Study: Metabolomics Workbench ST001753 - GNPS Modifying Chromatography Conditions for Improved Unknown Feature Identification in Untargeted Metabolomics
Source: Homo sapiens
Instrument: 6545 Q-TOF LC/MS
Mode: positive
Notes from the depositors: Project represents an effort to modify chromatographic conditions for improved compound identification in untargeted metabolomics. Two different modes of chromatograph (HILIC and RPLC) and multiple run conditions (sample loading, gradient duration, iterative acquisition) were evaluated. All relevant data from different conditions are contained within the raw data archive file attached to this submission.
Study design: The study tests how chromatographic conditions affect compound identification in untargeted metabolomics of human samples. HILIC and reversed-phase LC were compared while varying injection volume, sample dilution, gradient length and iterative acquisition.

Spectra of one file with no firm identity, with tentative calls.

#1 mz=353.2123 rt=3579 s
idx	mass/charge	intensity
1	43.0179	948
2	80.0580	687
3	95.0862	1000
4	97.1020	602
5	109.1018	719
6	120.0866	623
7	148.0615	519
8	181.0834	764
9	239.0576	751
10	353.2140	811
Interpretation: Low-mass fragments fit 148.0615 C6H6N5+, 43.0179 C2H3O+.

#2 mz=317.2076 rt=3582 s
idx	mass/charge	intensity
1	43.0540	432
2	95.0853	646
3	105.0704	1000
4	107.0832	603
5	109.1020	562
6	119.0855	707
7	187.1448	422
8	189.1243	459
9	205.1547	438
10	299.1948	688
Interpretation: Low-mass fragments fit 119.0855 C9H11+, 95.0853 C7H11+, 43.0540 C3H7+.

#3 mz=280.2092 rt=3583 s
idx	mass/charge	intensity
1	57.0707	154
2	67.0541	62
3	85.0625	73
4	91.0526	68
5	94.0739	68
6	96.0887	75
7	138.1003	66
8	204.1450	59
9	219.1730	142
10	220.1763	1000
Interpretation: Low-mass fragments fit 67.0541 C5H7+.

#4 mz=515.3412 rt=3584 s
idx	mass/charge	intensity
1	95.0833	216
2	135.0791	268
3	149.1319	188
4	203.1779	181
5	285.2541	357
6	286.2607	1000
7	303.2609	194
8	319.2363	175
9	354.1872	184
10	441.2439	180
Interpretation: Low-mass fragments fit 149.1319 C11H17+.

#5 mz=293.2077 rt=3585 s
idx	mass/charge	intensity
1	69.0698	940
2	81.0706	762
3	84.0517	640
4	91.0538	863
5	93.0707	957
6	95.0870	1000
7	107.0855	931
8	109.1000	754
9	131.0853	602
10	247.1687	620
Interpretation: Low-mass fragments fit 91.0538 C7H7+, 69.0698 C5H9+.

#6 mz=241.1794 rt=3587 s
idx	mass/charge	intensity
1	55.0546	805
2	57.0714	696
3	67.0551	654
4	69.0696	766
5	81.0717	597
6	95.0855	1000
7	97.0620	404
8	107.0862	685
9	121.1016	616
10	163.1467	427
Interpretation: Formula candidates: C14H25O3+ (score 0.16, explains 45%). Low-mass fragments fit 95.0855 C7H11+, 69.0696 C5H9+, 55.0546 C4H7+.

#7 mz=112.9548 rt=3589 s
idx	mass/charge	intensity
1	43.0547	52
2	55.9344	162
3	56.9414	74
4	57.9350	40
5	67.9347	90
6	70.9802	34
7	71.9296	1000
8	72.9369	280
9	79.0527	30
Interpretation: Reads as inorganic or metal-containing ion. Estimated probability 0.80.

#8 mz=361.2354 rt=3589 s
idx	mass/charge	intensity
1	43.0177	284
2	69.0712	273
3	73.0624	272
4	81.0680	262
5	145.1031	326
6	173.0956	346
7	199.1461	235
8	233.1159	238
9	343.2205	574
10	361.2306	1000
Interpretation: Low-mass fragments fit 43.0177 C2H3O+.

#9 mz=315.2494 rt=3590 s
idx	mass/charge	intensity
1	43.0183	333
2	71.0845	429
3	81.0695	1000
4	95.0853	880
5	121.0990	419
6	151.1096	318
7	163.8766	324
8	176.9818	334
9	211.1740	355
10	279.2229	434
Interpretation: Low-mass fragments fit 95.0853 C7H11+, 81.0695 C6H9+.

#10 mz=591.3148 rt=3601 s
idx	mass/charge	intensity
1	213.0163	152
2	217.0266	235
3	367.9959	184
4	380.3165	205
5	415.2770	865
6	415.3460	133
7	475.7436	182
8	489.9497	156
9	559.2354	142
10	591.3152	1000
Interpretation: Ion formula C30H48NaO10+; adduct and structure open. A better scan would help confirm this.

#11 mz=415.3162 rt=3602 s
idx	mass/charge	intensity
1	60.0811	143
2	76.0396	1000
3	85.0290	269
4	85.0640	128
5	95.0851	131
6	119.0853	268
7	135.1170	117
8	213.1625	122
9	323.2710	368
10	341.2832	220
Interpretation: Low-mass fragments fit 135.1170 C10H15+, 119.0853 C9H11+, 95.0851 C7H11+, 76.0396 C2H6NO2+, 60.0811 C3H10N+.

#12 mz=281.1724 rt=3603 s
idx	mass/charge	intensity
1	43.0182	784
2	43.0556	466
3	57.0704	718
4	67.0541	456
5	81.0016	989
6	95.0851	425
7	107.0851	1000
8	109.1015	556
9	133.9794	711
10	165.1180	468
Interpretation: Best ion formula, uncertain: C14H26NaO4+. This spectrum alone may not be enough to confirm it.

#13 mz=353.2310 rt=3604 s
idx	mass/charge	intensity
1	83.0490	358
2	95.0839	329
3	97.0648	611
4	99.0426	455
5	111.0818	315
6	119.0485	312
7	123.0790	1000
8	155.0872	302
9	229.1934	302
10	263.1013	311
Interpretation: Low-mass fragments fit 97.0648 C6H9O+, 83.0490 C5H7O+.

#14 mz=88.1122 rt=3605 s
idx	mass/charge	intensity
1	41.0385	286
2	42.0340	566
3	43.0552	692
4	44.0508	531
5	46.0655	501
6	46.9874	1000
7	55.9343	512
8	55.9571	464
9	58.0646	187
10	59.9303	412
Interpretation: C5H14N+; most likely C5H13N as [M+H]+. No structure assigned. Much of the strong signal is not assigned to this ion.

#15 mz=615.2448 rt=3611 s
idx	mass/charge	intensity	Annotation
1	241.0959	130	C14H13N2O2+
2	283.1052	168	C13H17NO6+•
3	297.1198	150
4	301.1160	951	C13H19NO7+•
5	329.1112	185
6	524.2023	164	C27H30N3O8+ (loss of C6H5N)
7	555.2197	167
8	597.2310	886
9	598.2358	442
10	615.2424	1000	C33H35N4O8+ (precursor)
Interpretation: C33H35N4O8+; most likely C33H34N4O8 as [M+H]+. No structure assigned. Estimated probability 0.86.

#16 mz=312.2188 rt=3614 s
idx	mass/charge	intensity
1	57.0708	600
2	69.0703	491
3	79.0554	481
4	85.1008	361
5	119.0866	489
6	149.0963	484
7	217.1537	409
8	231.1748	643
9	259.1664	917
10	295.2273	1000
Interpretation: Low-mass fragments fit 149.0963 C10H13O+, 85.1008 C6H13+.

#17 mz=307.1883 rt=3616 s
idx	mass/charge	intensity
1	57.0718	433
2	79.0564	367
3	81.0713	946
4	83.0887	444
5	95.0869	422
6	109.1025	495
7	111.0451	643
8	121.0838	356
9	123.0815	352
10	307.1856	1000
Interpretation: Unknown.

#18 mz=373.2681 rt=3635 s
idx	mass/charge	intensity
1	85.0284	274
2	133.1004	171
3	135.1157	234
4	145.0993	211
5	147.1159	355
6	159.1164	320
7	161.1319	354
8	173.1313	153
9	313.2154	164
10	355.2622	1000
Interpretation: Low-mass fragments fit 161.1319 C12H17+, 159.1164 C12H15+, 85.0284 C4H5O2+.

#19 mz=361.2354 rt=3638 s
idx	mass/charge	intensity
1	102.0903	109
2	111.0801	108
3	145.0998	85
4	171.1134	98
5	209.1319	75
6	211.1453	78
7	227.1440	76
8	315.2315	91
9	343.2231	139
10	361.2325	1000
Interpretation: Low-mass fragments fit 111.0801 C7H11O+.

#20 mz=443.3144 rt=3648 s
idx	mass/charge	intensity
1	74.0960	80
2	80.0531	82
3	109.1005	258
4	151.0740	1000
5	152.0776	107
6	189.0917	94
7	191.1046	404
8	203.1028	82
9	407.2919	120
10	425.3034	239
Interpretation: Losses from the precursor: H2O to 425.3034, 2 H2O to 407.2919. Low-mass fragments fit 74.0960 C4H12N+.

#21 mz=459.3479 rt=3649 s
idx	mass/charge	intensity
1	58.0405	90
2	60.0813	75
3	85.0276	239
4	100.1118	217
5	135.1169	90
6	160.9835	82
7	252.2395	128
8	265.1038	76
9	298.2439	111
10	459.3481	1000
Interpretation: Low-mass fragments fit 135.1169 C10H15+, 100.1118 C6H14N+.

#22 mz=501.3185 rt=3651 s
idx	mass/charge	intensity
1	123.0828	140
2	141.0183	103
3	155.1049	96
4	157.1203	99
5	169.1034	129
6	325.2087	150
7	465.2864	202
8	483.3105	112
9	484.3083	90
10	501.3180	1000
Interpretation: Best ion formula, uncertain: C28H46NaO6+. A better scan would help confirm this.

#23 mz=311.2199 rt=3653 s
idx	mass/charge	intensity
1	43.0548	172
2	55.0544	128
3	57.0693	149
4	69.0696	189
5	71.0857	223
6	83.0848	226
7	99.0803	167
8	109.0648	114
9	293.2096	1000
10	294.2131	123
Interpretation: Losses from the precursor: H2O to 293.2096. Low-mass fragments fit 109.0648 C7H9O+, 99.0803 C6H11O+, 71.0857 C5H11+, 69.0696 C5H9+, 55.0544 C4H7+.

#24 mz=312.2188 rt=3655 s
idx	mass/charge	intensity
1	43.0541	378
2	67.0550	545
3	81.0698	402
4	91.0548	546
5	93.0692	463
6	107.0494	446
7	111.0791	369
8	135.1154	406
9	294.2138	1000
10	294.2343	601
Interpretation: Low-mass fragments fit 107.0494 C7H7O+, 81.0698 C6H9+, 43.0541 C3H7+.

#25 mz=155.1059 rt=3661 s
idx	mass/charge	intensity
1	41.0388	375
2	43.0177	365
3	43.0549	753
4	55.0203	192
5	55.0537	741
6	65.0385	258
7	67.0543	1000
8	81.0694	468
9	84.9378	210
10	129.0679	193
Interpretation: Low-mass fragments fit 81.0694 C6H9+, 67.0543 C5H7+, 65.0385 C5H5+, 55.0537 C4H7+, 43.0177 C2H3O+, 41.0388 C3H5+.

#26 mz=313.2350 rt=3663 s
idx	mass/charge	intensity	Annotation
1	43.0547	595	C3H7+
2	67.0548	553	C5H7+
3	69.0701	469	C5H9+
4	79.0536	688	C6H7+
5	81.0704	491	C6H9+
6	95.0851	1000	C7H11+
7	109.1020	629	C8H13+
8	113.0947	619
9	135.1160	628	C10H15+ (loss of C6H19NaO4)
10	159.1150	500
Interpretation: Best ion formula, uncertain: C16H34NaO4+. Estimated probability 0.67.

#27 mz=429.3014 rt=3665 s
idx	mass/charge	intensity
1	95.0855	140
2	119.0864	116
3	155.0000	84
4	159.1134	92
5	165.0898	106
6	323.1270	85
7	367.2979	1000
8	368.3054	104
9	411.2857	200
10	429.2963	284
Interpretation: Low-mass fragments fit 95.0855 C7H11+.

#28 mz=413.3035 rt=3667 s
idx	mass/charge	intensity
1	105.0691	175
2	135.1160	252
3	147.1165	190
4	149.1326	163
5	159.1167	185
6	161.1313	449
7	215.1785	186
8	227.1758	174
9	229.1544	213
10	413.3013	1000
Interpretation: Low-mass fragments fit 159.1167 C12H15+, 149.1326 C11H17+, 147.1165 C11H15+.

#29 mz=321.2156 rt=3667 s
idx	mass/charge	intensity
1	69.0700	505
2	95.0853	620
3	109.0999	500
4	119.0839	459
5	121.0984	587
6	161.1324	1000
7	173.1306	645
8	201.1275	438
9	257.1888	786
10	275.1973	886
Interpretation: Low-mass fragments fit 161.1324 C12H17+, 95.0853 C7H11+, 69.0700 C5H9+.

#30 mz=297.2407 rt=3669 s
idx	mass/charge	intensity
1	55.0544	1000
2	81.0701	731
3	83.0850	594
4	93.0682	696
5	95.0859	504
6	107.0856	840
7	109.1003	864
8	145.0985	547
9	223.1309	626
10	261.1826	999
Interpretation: Low-mass fragments fit 107.0856 C8H11+, 83.0850 C6H11+, 81.0701 C6H9+, 55.0544 C4H7+.

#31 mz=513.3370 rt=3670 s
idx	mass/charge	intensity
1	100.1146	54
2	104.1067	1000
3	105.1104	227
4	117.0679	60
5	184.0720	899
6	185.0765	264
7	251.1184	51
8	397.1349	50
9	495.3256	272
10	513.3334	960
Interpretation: Losses from the precursor: H2O to 495.3256. Low-mass fragments fit 104.1067 C5H14NO+.

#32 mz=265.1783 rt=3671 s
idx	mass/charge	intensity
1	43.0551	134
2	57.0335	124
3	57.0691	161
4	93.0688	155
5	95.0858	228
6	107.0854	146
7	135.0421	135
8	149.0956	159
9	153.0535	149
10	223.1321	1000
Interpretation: Losses from the precursor: C3H6 to 223.1321. Low-mass fragments fit 149.0956 C10H13O+, 107.0854 C8H11+, 95.0858 C7H11+, 57.0335 C3H5O+.

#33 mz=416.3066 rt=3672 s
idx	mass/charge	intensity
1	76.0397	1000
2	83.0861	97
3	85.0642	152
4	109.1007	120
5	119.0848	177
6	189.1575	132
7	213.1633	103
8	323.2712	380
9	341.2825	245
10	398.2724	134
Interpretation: Low-mass fragments fit 109.1007 C8H13+, 76.0397 C2H6NO2+.

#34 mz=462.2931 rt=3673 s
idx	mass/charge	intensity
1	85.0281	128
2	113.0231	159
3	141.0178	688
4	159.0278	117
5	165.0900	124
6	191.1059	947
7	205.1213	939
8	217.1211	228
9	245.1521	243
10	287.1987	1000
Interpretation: Low-mass fragments fit 141.0178 C6H5O4+, 113.0231 C5H5O3+, 85.0281 C4H5O2+.
